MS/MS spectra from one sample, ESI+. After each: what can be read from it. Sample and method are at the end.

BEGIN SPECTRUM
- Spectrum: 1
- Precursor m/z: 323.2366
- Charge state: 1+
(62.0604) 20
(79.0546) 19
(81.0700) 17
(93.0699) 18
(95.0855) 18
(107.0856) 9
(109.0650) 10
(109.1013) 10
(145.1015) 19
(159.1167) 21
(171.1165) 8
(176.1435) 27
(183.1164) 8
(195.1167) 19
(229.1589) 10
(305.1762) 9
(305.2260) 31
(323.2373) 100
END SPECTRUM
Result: Ion formula probably C23H31O+. (p = 0.66). It comes off at 4.4 min.
Assigned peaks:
m/z 323.2373 C23H31O+ (precursor)
m/z 305.2260 C23H29+ (loss of H2O)
m/z 229.1589 C16H21O+ (loss of C7H10)
m/z 195.1167 C15H15+
m/z 183.1164 C14H15+
m/z 171.1165 C13H15+
m/z 159.1167 C12H15+
m/z 145.1015 C11H13+
m/z 109.1013 C8H13+
m/z 109.0650 C7H9O+
m/z 107.0856 C8H11+
m/z 95.0855 C7H11+
m/z 93.0699 C7H9+
m/z 81.0700 C6H9+
m/z 79.0546 C6H7+

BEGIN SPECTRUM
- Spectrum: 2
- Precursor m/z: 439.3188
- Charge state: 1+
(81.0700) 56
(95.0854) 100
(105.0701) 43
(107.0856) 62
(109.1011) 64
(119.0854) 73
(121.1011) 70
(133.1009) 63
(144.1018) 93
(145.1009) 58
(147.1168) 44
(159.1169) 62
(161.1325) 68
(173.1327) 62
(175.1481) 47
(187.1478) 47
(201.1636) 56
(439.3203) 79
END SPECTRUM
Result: Fragments with one fitting formula: 173.1327 C13H17+, 161.1325 C12H17+, 159.1169 C12H15+, 147.1168 C11H15+, 145.1009 C11H13+, 144.1018 C7H14NO2+, 133.1009 C10H13+, 121.1011 C9H13+, 119.0854 C9H11+, 109.1011 C8H13+, 107.0856 C8H11+, 105.0701 C8H9+, 95.0854 C7H11+, 81.0700 C6H9+. It comes off at 4.7 min.

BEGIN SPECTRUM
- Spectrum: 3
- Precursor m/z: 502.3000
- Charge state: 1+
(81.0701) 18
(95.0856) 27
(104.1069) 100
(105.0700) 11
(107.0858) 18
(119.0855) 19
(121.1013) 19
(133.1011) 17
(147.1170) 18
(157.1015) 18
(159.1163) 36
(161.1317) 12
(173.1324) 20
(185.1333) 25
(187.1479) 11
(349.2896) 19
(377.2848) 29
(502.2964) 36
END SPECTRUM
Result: Ion formula probably C25H44NO9+. (p = 0.52). It comes off at 4.4 min.
Assigned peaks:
m/z 502.2964 C25H44NO9+ (precursor)
m/z 187.1479 C14H19+
m/z 185.1333 C14H17+
m/z 173.1324 C13H17+
m/z 161.1317 C12H17+
m/z 159.1163 C12H15+
m/z 157.1015 C12H13+
m/z 147.1170 C11H15+
m/z 133.1011 C10H13+
m/z 121.1013 C9H13+
m/z 119.0855 C9H11+
m/z 107.0858 C8H11+
m/z 105.0700 C8H9+
m/z 104.1069 C5H14NO+
m/z 95.0856 C7H11+
m/z 81.0701 C6H9+

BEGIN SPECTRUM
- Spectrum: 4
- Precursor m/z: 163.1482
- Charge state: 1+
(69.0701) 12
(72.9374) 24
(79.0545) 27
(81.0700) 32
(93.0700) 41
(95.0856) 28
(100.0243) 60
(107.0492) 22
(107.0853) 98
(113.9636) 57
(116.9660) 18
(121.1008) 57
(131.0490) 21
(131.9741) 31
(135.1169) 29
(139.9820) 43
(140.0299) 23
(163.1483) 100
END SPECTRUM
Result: Composition C12H19+; not identified further. It comes off at 5.0 min.

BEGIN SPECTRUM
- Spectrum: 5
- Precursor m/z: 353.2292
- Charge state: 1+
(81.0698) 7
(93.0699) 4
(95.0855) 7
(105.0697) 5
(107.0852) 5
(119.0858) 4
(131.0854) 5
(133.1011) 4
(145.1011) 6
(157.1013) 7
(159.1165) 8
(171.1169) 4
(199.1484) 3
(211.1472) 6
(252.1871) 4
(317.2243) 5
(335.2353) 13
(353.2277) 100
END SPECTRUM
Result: Ion formula probably C18H34NaO5+. A better scan would help confirm this. (p = 0.72). It comes off at 4.9 min.
Assigned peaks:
m/z 353.2277 C18H34NaO5+ (precursor)
m/z 211.1472 C16H19+
m/z 199.1484 C15H19+
m/z 171.1169 C13H15+
m/z 159.1165 C12H15+
m/z 157.1013 C12H13+
m/z 145.1011 C11H13+
m/z 133.1011 C10H13+
m/z 131.0854 C10H11+
m/z 119.0858 C9H11+
m/z 107.0852 C8H11+
m/z 105.0697 C8H9+
m/z 95.0855 C7H11+
m/z 93.0699 C7H9+
m/z 81.0698 C6H9+

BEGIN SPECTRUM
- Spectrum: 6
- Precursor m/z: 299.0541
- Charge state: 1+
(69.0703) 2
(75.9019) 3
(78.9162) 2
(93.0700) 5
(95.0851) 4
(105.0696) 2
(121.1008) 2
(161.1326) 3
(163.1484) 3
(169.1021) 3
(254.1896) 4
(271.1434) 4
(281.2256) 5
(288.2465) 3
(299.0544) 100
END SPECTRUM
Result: Composition C16H11O6+; not identified further. A better scan would help confirm this. It comes off at 4.9 min.

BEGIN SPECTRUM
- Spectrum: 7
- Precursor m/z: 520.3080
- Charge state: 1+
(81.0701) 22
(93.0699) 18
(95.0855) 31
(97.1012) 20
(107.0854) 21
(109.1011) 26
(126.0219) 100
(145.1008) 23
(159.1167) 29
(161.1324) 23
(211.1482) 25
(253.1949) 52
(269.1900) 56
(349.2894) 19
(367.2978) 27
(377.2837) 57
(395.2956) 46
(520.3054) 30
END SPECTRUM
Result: Likely formula C27H47NO5S ([M+Na]+, ion C27H47NNaO5S+). A better scan would help confirm this. (p = 0.78). It comes off at 4.4 min.
Assigned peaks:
m/z 520.3054 C27H47NNaO5S+ (precursor)
m/z 395.2956 C22H44NaO2S+
m/z 377.2837 C22H42NaOS+
m/z 367.2978 C24H40NaO+
m/z 161.1324 C12H17+
m/z 159.1167 C12H15+
m/z 145.1008 C11H13+
m/z 126.0219 C2H8NO3S+
m/z 109.1011 C8H13+
m/z 107.0854 C8H11+
m/z 97.1012 C7H13+
m/z 95.0855 C7H11+
m/z 93.0699 C7H9+
m/z 81.0701 C6H9+
Chance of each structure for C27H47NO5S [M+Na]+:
CC(CCC(=O)NCCS(=O)(=O)O)C1CCC2C1(C)CCC1C3(C)CCCCC3CC(O)C12C: 0.07
COC1CCC2(C)C(CCC3C2CCC2(C)C(C(C)CCC(=O)NCCS(=O)(=O)O)CCC32)C1 (in silico): 0.05
CC1CCC2(C)C(C1)CC(O)C1C2CCC2(C)C(C(C)CCC(=O)NCCS(=O)(=O)O)CCC12: 0.04
CC(CCCC(=O)NCCS(=O)(=O)O)C1CCC2C3CCC4CC(O)CCC4(C)C3CCC12C (in silico): 0.03
CC(CCC(=O)NCCS(=O)(=O)O)C1CCC2C3CC(C)C4CC(O)CCC4(C)C3CCC12C: 0.03
none of these: 0.78

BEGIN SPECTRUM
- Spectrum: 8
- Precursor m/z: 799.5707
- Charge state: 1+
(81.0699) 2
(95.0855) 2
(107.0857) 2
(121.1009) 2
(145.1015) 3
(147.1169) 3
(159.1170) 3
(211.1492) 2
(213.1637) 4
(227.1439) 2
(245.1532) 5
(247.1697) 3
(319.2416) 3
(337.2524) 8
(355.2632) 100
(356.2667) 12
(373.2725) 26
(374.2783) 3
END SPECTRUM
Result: Ion formula probably C48H79O9+. This ion alone may not settle the call. (p = 0.73). It comes off at 4.5 min.
Assigned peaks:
m/z 373.2725 C24H37O3+
m/z 355.2632 C24H35O2+
m/z 337.2524 C24H33O+
m/z 245.1532 C16H21O2+

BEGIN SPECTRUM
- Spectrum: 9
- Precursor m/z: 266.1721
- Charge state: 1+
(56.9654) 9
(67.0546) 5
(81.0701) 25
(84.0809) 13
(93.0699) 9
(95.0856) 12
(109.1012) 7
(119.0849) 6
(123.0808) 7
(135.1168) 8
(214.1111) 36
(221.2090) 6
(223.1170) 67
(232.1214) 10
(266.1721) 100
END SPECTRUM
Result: Fragments with one fitting formula: 109.1012 C8H13+, 95.0856 C7H11+, 84.0809 C5H10N+, 81.0701 C6H9+, 67.0546 C5H7+. Possible markers: 84.0809 (lysine or pipecolate immonium). It comes off at 4.3 min.

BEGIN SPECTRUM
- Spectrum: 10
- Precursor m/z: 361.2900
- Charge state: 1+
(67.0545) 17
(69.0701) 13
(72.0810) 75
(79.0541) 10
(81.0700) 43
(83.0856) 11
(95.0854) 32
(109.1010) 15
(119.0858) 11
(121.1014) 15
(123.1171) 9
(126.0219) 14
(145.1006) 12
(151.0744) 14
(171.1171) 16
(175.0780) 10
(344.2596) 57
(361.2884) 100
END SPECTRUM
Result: Fragments with one fitting formula: 171.1171 C13H15+, 145.1006 C11H13+, 123.1171 C9H15+, 121.1014 C9H13+, 119.0858 C9H11+, 109.1010 C8H13+, 95.0854 C7H11+, 83.0856 C6H11+, 81.0700 C6H9+, 79.0541 C6H7+, 72.0810 C4H10N+, 69.0701 C5H9+, 67.0545 C5H7+. It comes off at 4.6 min.

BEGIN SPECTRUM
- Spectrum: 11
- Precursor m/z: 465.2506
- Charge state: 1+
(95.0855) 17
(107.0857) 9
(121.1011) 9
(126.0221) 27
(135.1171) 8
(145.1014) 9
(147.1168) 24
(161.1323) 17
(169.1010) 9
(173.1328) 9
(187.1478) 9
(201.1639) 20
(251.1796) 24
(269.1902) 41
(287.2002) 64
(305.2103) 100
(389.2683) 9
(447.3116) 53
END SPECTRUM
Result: Fragments with one fitting formula: 173.1328 C13H17+, 169.1010 C13H13+, 161.1323 C12H17+, 147.1168 C11H15+, 145.1014 C11H13+, 135.1171 C10H15+, 121.1011 C9H13+, 107.0857 C8H11+, 95.0855 C7H11+. It comes off at 5.0 min.

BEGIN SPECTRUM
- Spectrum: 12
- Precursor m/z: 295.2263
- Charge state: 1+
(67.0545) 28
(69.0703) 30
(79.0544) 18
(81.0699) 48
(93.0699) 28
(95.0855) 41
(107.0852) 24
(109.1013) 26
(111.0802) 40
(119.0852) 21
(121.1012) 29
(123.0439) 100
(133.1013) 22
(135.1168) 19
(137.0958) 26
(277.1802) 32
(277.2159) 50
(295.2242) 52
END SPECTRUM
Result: Neutral losses: H2O to 277.2159. Fragments with one fitting formula: 137.0958 C9H13O+, 135.1168 C10H15+, 133.1013 C10H13+, 123.0439 C7H7O2+, 121.1012 C9H13+, 119.0852 C9H11+, 111.0802 C7H11O+, 109.1013 C8H13+, 107.0852 C8H11+, 95.0855 C7H11+, 93.0699 C7H9+, 81.0699 C6H9+, 79.0544 C6H7+, 69.0703 C5H9+, 67.0545 C5H7+. It comes off at 5.1 min.

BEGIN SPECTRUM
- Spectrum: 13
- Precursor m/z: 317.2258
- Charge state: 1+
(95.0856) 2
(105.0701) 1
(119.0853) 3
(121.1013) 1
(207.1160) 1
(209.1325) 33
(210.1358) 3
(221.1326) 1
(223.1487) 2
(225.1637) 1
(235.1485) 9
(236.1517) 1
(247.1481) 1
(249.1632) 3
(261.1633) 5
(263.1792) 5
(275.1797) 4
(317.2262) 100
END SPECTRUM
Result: Ion formula probably C24H29+. (p = 0.52). It comes off at 4.6 min.
Assigned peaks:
m/z 317.2262 C24H29+ (precursor)
m/z 275.1797 C21H23+ (loss of C3H6)
m/z 263.1792 C20H23+ (loss of C4H6)
m/z 261.1633 C20H21+ (loss of C4H8)
m/z 249.1632 C19H21+ (loss of C5H8)
m/z 235.1485 C18H19+ (loss of C6H10)
m/z 223.1487 C17H19+ (loss of C7H10)
m/z 221.1326 C17H17+ (loss of C7H12)
m/z 209.1325 C16H17+
m/z 119.0853 C9H11+
m/z 105.0701 C8H9+
m/z 95.0856 C7H11+

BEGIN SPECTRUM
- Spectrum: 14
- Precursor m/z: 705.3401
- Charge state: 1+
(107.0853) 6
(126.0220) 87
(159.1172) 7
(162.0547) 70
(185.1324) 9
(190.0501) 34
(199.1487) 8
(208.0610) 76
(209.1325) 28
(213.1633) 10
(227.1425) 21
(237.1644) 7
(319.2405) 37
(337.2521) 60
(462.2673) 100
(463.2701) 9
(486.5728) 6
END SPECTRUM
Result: Fragments with one fitting formula: 159.1172 C12H15+, 107.0853 C8H11+. Tentative formulas, best first: C36H53N2O10S+ (97% of fragment height). It comes off at 4.7 min.

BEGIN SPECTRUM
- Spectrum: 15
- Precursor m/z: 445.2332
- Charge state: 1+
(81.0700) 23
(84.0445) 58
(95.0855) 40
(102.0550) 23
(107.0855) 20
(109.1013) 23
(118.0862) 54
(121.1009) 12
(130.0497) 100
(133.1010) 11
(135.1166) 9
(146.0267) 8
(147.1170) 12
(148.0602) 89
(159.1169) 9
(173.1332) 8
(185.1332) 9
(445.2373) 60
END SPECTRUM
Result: Tentative formulas, best first: C24H33N2O6+ (91% of fragment height). Under C24H33N2O6+: fragments: 185.1332 C14H17+, 173.1332 C13H17+, 159.1169 C12H15+, 148.0602 C5H10NO4+, 147.1170 C11H15+, 135.1166 C10H15+, 133.1010 C10H13+, 130.0497 C5H8NO3+, 121.1009 C9H13+, 118.0862 C5H12NO2+, 109.1013 C8H13+, 107.0855 C8H11+, 102.0550 C4H8NO2+, 95.0855 C7H11+, 84.0445 C4H6NO+, 81.0700 C6H9+. It comes off at 4.6 min.

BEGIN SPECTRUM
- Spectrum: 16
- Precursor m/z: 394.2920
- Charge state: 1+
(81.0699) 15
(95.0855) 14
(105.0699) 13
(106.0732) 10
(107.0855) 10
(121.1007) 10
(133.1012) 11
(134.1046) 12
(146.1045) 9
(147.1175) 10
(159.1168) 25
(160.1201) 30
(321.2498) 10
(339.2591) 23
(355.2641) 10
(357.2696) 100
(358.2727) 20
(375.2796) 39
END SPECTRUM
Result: Fragments with one fitting formula: 159.1168 C12H15+, 133.1012 C10H13+, 121.1007 C9H13+, 107.0855 C8H11+, 105.0699 C8H9+, 95.0855 C7H11+, 81.0699 C6H9+. It comes off at 4.7 min.

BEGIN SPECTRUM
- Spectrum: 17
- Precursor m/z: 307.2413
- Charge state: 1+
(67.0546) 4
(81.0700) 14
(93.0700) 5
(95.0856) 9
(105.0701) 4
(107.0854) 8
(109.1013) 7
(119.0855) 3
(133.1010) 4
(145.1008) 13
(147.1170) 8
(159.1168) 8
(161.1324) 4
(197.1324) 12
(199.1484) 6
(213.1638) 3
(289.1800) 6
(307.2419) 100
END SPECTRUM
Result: Ion formula probably C23H31+. This ion alone may not settle the call. (p = 0.70). It comes off at 4.7 min.
Assigned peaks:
m/z 307.2419 C23H31+ (precursor)
m/z 213.1638 C16H21+ (loss of C7H10)
m/z 199.1484 C15H19+
m/z 197.1324 C15H17+
m/z 161.1324 C12H17+
m/z 159.1168 C12H15+
m/z 147.1170 C11H15+
m/z 145.1008 C11H13+
m/z 133.1010 C10H13+
m/z 119.0855 C9H11+
m/z 109.1013 C8H13+
m/z 107.0854 C8H11+
m/z 105.0701 C8H9+
m/z 95.0856 C7H11+
m/z 93.0700 C7H9+
m/z 81.0700 C6H9+
m/z 67.0546 C5H7+

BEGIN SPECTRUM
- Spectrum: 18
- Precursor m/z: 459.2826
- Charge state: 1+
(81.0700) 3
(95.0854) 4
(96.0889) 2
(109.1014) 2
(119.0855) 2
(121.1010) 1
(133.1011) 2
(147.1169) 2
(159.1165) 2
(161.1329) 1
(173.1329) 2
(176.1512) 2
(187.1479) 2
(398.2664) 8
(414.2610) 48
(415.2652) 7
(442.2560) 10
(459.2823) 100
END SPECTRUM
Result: Likely formula C24H40N2O5 ([M+Na]+, ion C24H40N2NaO5+). (p = 0.75). It comes off at 5.0 min.
Assigned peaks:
m/z 459.2823 C24H40N2NaO5+ (precursor)
m/z 442.2560 C24H37NNaO5+ (loss of NH3)
m/z 414.2610 C23H37NNaO4+ (loss of CH3NO)
m/z 398.2664 C23H37NNaO3+ (loss of CH3NO2)
m/z 187.1479 C14H19+
m/z 173.1329 C13H17+
m/z 159.1165 C12H15+
m/z 147.1169 C11H15+
m/z 133.1011 C10H13+
m/z 119.0855 C9H11+
m/z 109.1014 C8H13+
m/z 95.0854 C7H11+
m/z 81.0700 C6H9+

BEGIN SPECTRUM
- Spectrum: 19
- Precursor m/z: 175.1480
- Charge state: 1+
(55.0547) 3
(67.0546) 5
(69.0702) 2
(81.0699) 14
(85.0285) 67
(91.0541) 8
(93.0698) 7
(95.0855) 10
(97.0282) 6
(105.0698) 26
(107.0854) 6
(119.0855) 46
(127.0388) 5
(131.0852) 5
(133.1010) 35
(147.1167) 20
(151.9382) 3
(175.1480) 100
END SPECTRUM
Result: Composition C13H19+; not identified further. (p = 1.00). It comes off at 5.0 min.
Assigned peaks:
m/z 175.1480 C13H19+ (precursor)
m/z 147.1167 C11H15+ (loss of C2H4)
m/z 133.1010 C10H13+ (loss of C3H6)
m/z 131.0852 C10H11+ (loss of C3H8)
m/z 119.0855 C9H11+ (loss of C4H8)
m/z 107.0854 C8H11+ (loss of C5H8)
m/z 105.0698 C8H9+ (loss of C5H10)
m/z 95.0855 C7H11+ (loss of C6H8)
m/z 93.0698 C7H9+ (loss of C6H10)
m/z 91.0541 C7H7+ (loss of C6H12)
m/z 81.0699 C6H9+ (loss of C7H10)
m/z 67.0546 C5H7+

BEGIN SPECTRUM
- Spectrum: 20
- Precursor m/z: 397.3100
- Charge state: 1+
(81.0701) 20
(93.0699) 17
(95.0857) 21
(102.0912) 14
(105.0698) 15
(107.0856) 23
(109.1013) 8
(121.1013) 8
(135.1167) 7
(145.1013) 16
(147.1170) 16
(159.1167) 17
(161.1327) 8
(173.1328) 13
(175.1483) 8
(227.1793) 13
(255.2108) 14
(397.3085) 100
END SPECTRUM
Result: Fragments with one fitting formula: 173.1328 C13H17+, 161.1327 C12H17+, 159.1167 C12H15+, 147.1170 C11H15+, 145.1013 C11H13+, 135.1167 C10H15+, 121.1013 C9H13+, 109.1013 C8H13+, 107.0856 C8H11+, 105.0698 C8H9+, 102.0912 C5H12NO+, 95.0857 C7H11+, 93.0699 C7H9+, 81.0701 C6H9+. It comes off at 5.0 min.

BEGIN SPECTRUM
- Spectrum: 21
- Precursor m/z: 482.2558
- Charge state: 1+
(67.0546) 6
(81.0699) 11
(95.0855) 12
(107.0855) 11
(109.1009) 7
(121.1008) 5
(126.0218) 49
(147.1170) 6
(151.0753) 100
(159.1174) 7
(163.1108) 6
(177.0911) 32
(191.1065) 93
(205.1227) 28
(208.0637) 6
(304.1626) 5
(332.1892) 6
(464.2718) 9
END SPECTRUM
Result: Likely formula C25H39NO6S ([M+H]+, ion C25H40NO6S+). (p = 0.85). It comes off at 5.1 min.
Assigned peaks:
m/z 332.1892 C16H30NO4S+
m/z 208.0637 C7H14NO4S+
m/z 205.1227 C13H17O2+
m/z 191.1065 C12H15O2+
m/z 177.0911 C11H13O2+
m/z 163.1108 C11H15O+
m/z 159.1174 C12H15+
m/z 151.0753 C9H11O2+
m/z 147.1170 C11H15+
m/z 126.0218 C2H8NO3S+
m/z 121.1008 C9H13+
m/z 109.1009 C8H13+
m/z 107.0855 C8H11+
m/z 95.0855 C7H11+
m/z 81.0699 C6H9+
m/z 67.0546 C5H7+
Chance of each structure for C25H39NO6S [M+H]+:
CC(=CCCC1(C)CCc2cc(O)c(C)c(C)c2O1)CCCC(C)C(=O)NCCS(=O)(=O)O (in silico): 0.16
none of these: 0.84

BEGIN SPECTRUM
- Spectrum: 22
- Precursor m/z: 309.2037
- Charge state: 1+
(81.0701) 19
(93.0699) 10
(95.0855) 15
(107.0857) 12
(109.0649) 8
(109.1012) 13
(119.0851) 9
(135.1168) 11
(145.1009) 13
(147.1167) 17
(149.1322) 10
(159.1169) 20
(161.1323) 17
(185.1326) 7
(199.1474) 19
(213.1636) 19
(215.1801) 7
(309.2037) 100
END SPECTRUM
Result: Ion formula probably C16H30NaO4+. (p = 0.76). It comes off at 4.7 min.
Assigned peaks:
m/z 309.2037 C16H30NaO4+ (precursor)
m/z 215.1801 C16H23+ (loss of H7NaO4)
m/z 213.1636 C16H21+ (loss of H9NaO4)
m/z 199.1474 C15H19+
m/z 185.1326 C14H17+
m/z 161.1323 C12H17+
m/z 159.1169 C12H15+
m/z 149.1322 C11H17+
m/z 147.1167 C11H15+
m/z 145.1009 C11H13+
m/z 135.1168 C10H15+
m/z 119.0851 C9H11+
m/z 109.1012 C8H13+
m/z 109.0649 C7H9O+
m/z 107.0857 C8H11+
m/z 95.0855 C7H11+
m/z 93.0699 C7H9+
m/z 81.0701 C6H9+

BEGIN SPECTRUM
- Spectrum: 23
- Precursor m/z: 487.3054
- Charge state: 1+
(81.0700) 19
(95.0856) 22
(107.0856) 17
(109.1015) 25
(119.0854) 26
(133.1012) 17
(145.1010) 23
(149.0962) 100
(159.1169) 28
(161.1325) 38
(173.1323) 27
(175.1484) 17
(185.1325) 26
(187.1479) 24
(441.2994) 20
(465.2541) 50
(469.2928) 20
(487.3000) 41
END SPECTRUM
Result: Composition C29H43O6+; not identified further. A better scan would help confirm this. (p = 0.97). It comes off at 4.6 min.
Assigned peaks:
m/z 487.3000 C29H43O6+ (precursor)
m/z 469.2928 C29H41O5+ (loss of H2O)
m/z 441.2994 C28H41O4+ (loss of CH2O2)
m/z 187.1479 C14H19+
m/z 185.1325 C14H17+
m/z 175.1484 C13H19+
m/z 173.1323 C13H17+
m/z 161.1325 C12H17+
m/z 159.1169 C12H15+
m/z 149.0962 C10H13O+
m/z 145.1010 C11H13+
m/z 133.1012 C10H13+
m/z 119.0854 C9H11+
m/z 109.1015 C8H13+
m/z 107.0856 C8H11+
m/z 95.0856 C7H11+
m/z 81.0700 C6H9+

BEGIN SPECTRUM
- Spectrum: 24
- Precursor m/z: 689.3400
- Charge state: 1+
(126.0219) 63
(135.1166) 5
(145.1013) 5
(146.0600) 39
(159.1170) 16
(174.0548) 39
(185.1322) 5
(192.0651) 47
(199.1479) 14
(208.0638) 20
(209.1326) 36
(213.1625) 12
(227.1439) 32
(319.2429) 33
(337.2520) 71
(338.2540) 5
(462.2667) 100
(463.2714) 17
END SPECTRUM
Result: Fragments with one fitting formula: 159.1170 C12H15+, 145.1013 C11H13+, 135.1166 C10H15+. It comes off at 4.9 min.

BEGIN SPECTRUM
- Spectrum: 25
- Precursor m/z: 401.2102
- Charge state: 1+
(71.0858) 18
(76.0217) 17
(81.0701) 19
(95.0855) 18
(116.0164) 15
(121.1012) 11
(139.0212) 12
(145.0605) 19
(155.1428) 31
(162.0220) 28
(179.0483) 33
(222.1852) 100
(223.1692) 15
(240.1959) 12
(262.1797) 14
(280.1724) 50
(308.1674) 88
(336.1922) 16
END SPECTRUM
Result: Likely formula C19H32N2O5S ([M+H]+, ion C19H33N2O5S+). Likely class: Carboxylic acids and derivatives. (p = 0.79). It comes off at 4.8 min.
Assigned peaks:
m/z 336.1922 C19H28O5+•
m/z 308.1674 C17H26NO2S+ (loss of C2H7NO3)
m/z 280.1724 C16H26NOS+
m/z 262.1797 C16H24NO2+
m/z 240.1959 C14H26NO2+
m/z 223.1692 C14H23O2+
m/z 222.1852 C14H24NO+
m/z 162.0220 C5H8NO3S+
m/z 155.1428 C10H19O+
m/z 145.0605 C5H9N2O3+
m/z 139.0212 C7H7OS+
m/z 121.1012 C9H13+
m/z 116.0164 C4H6NOS+
m/z 95.0855 C7H11+
m/z 81.0701 C6H9+
m/z 76.0217 C2H6NS+
m/z 71.0858 C5H11+

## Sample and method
Source: Mus musculus
MS platform: Q Exactive
Study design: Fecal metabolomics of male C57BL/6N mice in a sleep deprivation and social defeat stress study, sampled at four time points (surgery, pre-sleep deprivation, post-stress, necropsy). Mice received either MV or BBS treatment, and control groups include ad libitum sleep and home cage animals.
Latitude and longitude as deposited: 42.06 N, 87.67 W
Method: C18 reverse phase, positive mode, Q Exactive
Sleep: ad libitum
Extract: methanol-water (1:1)
Time: pre sleep deprivation
Material: stool
Strain: C57BL/6N
Treatment: MV
Title: ONR Primary - Stool
